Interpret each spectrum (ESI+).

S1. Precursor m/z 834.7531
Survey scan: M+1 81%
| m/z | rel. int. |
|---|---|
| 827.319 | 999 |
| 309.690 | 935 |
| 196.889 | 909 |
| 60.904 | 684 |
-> Tentative composition C52H100NO6+. Some main peaks are unassigned, so the spectrum may be mixed. It comes off at 897 s. Energy setting: 30.

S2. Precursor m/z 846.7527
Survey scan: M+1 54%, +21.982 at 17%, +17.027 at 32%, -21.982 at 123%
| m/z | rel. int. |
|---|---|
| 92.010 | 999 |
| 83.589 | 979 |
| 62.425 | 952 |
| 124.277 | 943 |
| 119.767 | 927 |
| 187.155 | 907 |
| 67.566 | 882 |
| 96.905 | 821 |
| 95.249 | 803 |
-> Tentative composition C53H100NO6+. This scan alone may not settle the call. Some main peaks are unassigned, so the spectrum may be mixed. It comes off at 964 s. Energy setting: 30.

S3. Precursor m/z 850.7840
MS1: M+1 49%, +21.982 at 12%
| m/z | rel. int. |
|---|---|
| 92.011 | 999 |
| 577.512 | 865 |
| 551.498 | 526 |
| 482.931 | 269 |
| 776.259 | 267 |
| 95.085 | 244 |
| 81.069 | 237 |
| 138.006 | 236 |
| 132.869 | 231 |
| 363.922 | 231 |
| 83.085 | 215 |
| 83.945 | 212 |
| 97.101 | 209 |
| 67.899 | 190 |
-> Tentative composition C53H104NO6+. It comes off at 980 s. Energy setting: 30.

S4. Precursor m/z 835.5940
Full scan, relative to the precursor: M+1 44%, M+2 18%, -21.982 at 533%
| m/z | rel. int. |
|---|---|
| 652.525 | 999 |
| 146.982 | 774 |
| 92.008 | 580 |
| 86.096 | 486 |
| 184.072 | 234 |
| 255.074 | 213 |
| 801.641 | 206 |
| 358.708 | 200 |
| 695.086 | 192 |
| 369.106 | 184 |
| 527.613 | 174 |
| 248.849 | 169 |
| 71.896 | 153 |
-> Probably SM 42:7;O4, C47H83N2O8P, as [M+H]+. It comes off at 1128 s. Energy setting: 30.

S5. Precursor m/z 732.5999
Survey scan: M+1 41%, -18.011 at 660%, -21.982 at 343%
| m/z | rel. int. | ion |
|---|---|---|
| 549.532 | 999 | C35H69N2O2+ |
| 146.981 | 483 |  |
| 86.096 | 421 | C5H12N+ |
| 673.526 | 406 | C37H74N2O6P+ (C3H9N lost) |
| 184.073 | 383 | C5H15NO4P+ |
| 92.009 | 240 |  |
| 185.077 | 78 |  |
| 99.964 | 63 |  |
| 159.946 | 60 |  |
| 61.059 | 60 |  |
| 88.925 | 56 |  |
-> Tentative composition C40H83N3O6P+. Another ion of the same compound would help confirm this. (p = 0.70). It comes off at 1133 s. Energy setting: 30.

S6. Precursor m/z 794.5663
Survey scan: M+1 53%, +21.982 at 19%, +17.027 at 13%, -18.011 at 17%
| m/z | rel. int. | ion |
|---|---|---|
| 184.073 | 999 | C5H15NO4P+ |
| 86.096 | 83 | C5H12N+ |
| 146.981 | 51 |  |
| 71.086 | 49 | C5H11+ |
| 109.101 | 48 | C8H13+ |
| 83.086 | 47 | C6H11+ |
| 125.000 | 40 | C2H6O4P+ |
| 95.086 | 39 |  |
| 81.070 | 38 |  |
| 69.070 | 37 |  |
| 85.101 | 36 |  |
| 97.101 | 34 |  |
| 67.054 | 33 |  |
| 92.009 | 30 |  |
| 328.831 | 29 |  |
| 172.016 | 26 |  |
| 167.039 | 24 |  |
| 57.070 | 23 |  |
| 118.943 | 22 |  |
| 63.028 | 21 |  |
-> Tentative composition C45H81NO8P+. It comes off at 1136 s. Energy setting: 30.

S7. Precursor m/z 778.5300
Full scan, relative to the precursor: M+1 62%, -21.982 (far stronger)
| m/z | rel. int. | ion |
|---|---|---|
| 146.981 | 999 | C2H5NaO4P+ |
| 595.466 | 926 |  |
| 86.096 | 536 | C5H12N+ |
| 92.009 | 258 |  |
| 184.074 | 184 | C5H15NO4P+ |
| 719.459 | 147 | C39H69NaO8P+ (C3H9N lost) |
| 313.273 | 128 | C19H37O3+ |
| 95.085 | 115 | C7H11+ |
| 707.780 | 97 |  |
| 162.956 | 93 |  |
| 535.435 | 90 | C33H59O5+ |
| 479.090 | 85 |  |
| 188.856 | 76 |  |
| 105.872 | 72 |  |
| 263.294 | 71 |  |
| 57.070 | 60 | C4H9+ |
-> Probably PC 34:3, C42H78NO8P, as [M+Na]+. (p = 0.86). It comes off at 1141 s. Energy setting: 30.

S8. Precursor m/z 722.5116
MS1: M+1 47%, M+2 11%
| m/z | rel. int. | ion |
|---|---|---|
| 359.256 | 999 |  |
| 93.070 | 665 | C7H9+ |
| 95.086 | 632 | C7H11+ |
| 364.260 | 575 | C18H39NO4P+ |
| 67.054 | 520 | C5H7+ |
| 81.070 | 489 | C6H9+ |
| 79.054 | 483 | C6H7+ |
| 266.284 | 474 | C18H36N+ |
| 131.085 | 455 | C10H11+ |
| 91.054 | 432 | C7H7+ |
| 117.070 | 340 | C9H9+ |
| 119.085 | 327 | C9H11+ |
| 105.070 | 304 | C8H9+ |
| 107.085 | 304 | C8H11+ |
| 121.101 | 279 | C9H13+ |
| 133.101 | 271 | C10H13+ |
| 97.065 | 234 | C6H9O+ |
| 109.101 | 232 | C8H13+ |
| 129.054 | 209 | C6H9O3+ |
| 145.101 | 206 | C11H13+ |
| 279.266 | 195 |  |
| 184.073 | 189 | C5H15NO4P+ |
| 159.116 | 184 | C12H15+ |
| 201.164 | 170 | C15H21+ |
| 69.070 | 170 | C5H9+ |
| 55.054 | 155 | C4H7+ |
| 147.117 | 154 | C11H15+ |
| 135.117 | 138 | C10H15+ |
| 129.070 | 119 | C10H9+ |
| 173.133 | 117 | C13H17+ |
| 143.085 | 113 | C11H11+ |
| 83.086 | 108 | C6H11+ |
| 69.033 | 106 | C4H5O+ |
| 92.010 | 98 |  |
| 157.101 | 96 | C12H13+ |
| 197.133 | 93 |  |
-> The ion is C41H73NO7P+. Class: Glycerophospholipids. (p = 1.00). It comes off at 1164 s. Energy setting: 30.

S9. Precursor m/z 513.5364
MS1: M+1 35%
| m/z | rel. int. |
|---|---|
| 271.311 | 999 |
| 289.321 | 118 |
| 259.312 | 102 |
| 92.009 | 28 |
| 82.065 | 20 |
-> Candidate ion formulas, none certain: C32H69N2O2+ 0.16. It comes off at 1177 s. Energy setting: 30.

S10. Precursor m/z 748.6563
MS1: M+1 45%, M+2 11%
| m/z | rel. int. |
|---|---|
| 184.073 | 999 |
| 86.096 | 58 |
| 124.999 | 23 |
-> Candidate ion formulas, none certain: C43H91NO6P+ 0.78. If C43H91NO6P+: main product ions: 184.073 C5H15NO4P+, 86.096 C5H12N+. It comes off at 1178 s. Energy setting: 30.

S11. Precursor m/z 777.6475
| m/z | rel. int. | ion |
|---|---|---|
| 184.073 | 999 | C5H15NO4P+ |
| 86.096 | 79 | C5H12N+ |
| 388.291 | 47 |  |
| 186.076 | 35 |  |
| 95.086 | 32 |  |
| 81.070 | 28 |  |
| 67.054 | 28 |  |
| 121.020 | 27 |  |
| 379.994 | 23 |  |
| 93.070 | 21 |  |
| 105.070 | 21 |  |
-> A weak lead: PC O-35:1, C43H86NO7P, [M+NH4]+. (p = 0.70) The spectrum may be mixed. It comes off at 1215 s. Energy setting: 30.

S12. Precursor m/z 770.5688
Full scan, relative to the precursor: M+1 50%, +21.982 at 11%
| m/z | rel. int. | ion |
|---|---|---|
| 341.303 | 999 |  |
| 629.546 | 615 |  |
| 95.085 | 311 | C7H11+ |
| 57.070 | 283 | C4H9+ |
| 71.085 | 277 | C5H11+ |
| 81.070 | 249 | C6H9+ |
| 93.070 | 206 | C7H9+ |
| 85.101 | 178 | C6H13+ |
| 67.054 | 166 | C5H7+ |
| 109.101 | 157 | C8H13+ |
| 107.085 | 149 | C8H11+ |
| 97.101 | 135 | C7H13+ |
| 83.085 | 128 | C6H11+ |
| 121.101 | 118 | C9H13+ |
| 79.054 | 114 | C6H7+ |
| 332.293 | 92 | C22H38NO+ |
| 69.070 | 91 | C5H9+ |
| 123.117 | 90 | C9H15+ |
| 205.195 | 76 | C15H25+ |
| 135.117 | 74 | C10H15+ |
| 271.242 | 68 | C20H31+ |
| 111.117 | 65 | C8H15+ |
| 92.009 | 62 |  |
| 105.069 | 62 | C8H9+ |
| 184.073 | 62 | C5H15NO4P+ |
| 55.054 | 58 | C4H7+ |
| 91.054 | 52 | C7H7+ |
| 97.064 | 50 | C6H9O+ |
| 159.117 | 46 | C12H15+ |
| 131.085 | 40 |  |
| 310.308 | 37 |  |
| 149.132 | 35 |  |
| 145.101 | 35 |  |
| 395.314 | 33 |  |
| 137.132 | 33 |  |
| 267.267 | 32 |  |
-> The ion is C43H81NO8P+. (p = 1.00). It comes off at 1253 s. Energy setting: 30.

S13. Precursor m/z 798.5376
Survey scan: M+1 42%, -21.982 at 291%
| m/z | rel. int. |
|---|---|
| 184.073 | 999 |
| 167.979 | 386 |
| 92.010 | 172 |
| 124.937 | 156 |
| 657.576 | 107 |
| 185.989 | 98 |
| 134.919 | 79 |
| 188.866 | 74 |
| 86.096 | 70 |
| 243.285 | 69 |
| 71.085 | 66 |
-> Low-mass fragments fit 86.096 C5H12N+, 71.085 C5H11+. It comes off at 1276 s. Energy setting: 30.

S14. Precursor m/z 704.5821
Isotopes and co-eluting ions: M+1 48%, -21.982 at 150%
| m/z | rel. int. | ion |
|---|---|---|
| 60.081 | 999 |  |
| 92.010 | 587 |  |
| 383.315 | 581 | C23H43O4+ |
| 71.049 | 339 | C4H7O+ |
| 131.086 | 226 | C10H11+ |
| 95.085 | 224 | C7H11+ |
| 133.101 | 213 | C10H13+ |
| 691.454 | 204 |  |
| 240.065 | 178 |  |
| 81.070 | 174 | C6H9+ |
| 179.120 | 168 |  |
| 239.868 | 165 |  |
| 208.956 | 163 |  |
| 145.087 | 156 |  |
| 91.055 | 149 | C7H7+ |
| 206.993 | 145 |  |
| 56.068 | 141 |  |
| 93.070 | 131 | C7H9+ |
-> Tentative composition C43H78NO6+. (p = 0.77). It comes off at 1310 s. Energy setting: 30.

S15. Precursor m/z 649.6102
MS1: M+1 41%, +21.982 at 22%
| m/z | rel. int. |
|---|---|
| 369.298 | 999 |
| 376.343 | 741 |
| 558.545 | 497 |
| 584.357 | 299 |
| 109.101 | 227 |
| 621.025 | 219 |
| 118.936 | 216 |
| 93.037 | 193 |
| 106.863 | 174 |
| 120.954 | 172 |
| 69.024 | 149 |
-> Mass differences fit C3H9NO2 to 558.545. Low-mass fragments fit 109.101 C8H13+. It comes off at 1332 s. Energy setting: 30.

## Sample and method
Organism or sample type: Mus musculus
Mass spectrometer: Thermo Q Exactive Orbitrap
Dose: 100 uM
Treatment: iso-FA 16:0[D7] tracer
Strain: 3T3-L1
Cobalamin: 500 nM
Genotype: Bckdha knockout
Material: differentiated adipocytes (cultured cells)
Time: 96 h
Study: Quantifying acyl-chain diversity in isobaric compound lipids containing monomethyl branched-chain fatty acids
